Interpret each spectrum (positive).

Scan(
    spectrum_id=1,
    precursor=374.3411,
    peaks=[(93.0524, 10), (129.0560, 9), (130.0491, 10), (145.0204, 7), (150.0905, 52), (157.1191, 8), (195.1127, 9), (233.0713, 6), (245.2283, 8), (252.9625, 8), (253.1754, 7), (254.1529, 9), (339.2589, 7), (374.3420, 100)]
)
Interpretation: Ion formula probably C25H44NO+. This scan alone may not settle the call. It comes off at 511 s.

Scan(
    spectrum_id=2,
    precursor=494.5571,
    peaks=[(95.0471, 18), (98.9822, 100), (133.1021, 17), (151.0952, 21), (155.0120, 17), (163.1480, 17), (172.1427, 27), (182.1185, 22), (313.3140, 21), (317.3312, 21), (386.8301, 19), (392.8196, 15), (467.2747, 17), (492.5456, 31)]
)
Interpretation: Fragments with one fitting formula: 163.1480 C12H19+. It comes off at 505 s.

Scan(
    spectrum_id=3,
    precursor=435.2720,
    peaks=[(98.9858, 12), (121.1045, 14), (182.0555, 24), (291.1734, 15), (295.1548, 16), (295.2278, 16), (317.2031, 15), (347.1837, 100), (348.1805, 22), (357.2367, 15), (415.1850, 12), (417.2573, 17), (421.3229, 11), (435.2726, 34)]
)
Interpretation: Ion formula probably C23H40NaO6+. It comes off at 365 s.

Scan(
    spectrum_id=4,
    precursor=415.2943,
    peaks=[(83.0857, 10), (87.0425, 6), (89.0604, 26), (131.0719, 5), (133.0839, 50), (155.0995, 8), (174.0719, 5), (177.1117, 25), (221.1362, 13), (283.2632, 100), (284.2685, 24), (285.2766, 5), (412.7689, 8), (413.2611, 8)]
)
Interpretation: Fragments with one fitting formula: 89.0604 C4H9O2+, 83.0857 C6H11+. It comes off at 443 s.

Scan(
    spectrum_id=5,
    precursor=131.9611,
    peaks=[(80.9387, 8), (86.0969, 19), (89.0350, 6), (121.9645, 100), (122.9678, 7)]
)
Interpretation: Likely inorganic or metal-containing ion. Estimated probability 0.80. It comes off at 596 s.

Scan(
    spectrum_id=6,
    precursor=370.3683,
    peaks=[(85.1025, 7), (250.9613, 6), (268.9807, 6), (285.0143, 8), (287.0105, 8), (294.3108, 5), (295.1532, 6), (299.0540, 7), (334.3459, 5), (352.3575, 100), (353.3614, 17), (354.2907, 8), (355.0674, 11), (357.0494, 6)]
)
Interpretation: Precursor loses H2O to 352.3575. Composition C23H48NO2+; not identified further. This scan alone may not settle the call. Estimated probability 0.96. It comes off at 495 s.

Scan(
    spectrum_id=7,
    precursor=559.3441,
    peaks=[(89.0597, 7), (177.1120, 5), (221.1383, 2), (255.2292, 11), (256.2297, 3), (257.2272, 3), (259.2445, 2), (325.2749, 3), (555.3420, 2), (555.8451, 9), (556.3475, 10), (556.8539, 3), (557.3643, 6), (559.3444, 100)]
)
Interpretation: Composition C27H52NaO10+; not identified further. This ion alone may not settle the call. It comes off at 402 s.

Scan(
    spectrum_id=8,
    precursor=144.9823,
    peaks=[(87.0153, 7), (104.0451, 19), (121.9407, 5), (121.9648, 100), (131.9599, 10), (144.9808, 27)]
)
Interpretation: Ion formula probably C5H2N2NaS+. Some main peaks are unassigned, so the spectrum may be mixed. It comes off at 531 s.

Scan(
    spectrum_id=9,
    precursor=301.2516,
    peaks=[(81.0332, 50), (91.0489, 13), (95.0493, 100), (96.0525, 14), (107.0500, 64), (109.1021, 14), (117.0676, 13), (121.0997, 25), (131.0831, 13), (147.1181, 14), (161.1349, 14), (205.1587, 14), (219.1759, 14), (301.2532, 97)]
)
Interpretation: Composition C21H33O+; not identified further. This scan alone may not settle the call. It comes off at 424 s.

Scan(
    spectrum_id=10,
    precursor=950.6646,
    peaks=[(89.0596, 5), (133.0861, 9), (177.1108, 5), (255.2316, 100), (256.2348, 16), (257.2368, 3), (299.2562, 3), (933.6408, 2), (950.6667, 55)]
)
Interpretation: Likely CCCCCCCCCCCCCC(=O)OCCOCCOCCOCCOCCOCCOCCOCCOCCOCCOCCOCCOCCOCCOCCOCCO or a close isomer (C46H92O18, [M+NH4]+). Class: Fatty Acyls. Estimated probability 0.73. It comes off at 404 s.
Chance of each structure for C46H92O18 [M+NH4]+: CCCCCCCCCCCCCC(=O)OCCOCCOCCOCCOCCOCCOCCOCCOCCOCCOCCOCCOCCOCCOCCOCCO, p=0.73; not listed, p=0.27

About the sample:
Sample origin: Homo sapiens
Mass spectrometer: maXis impact HD
Study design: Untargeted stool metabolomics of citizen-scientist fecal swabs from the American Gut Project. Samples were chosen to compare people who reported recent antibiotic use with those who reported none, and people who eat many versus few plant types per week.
Material: stool (fecal swab)
Extract: 90% ethanol-water
Method: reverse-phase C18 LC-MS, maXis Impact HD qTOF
Project: American Gut Phase 1 - Metabolomics
Accession: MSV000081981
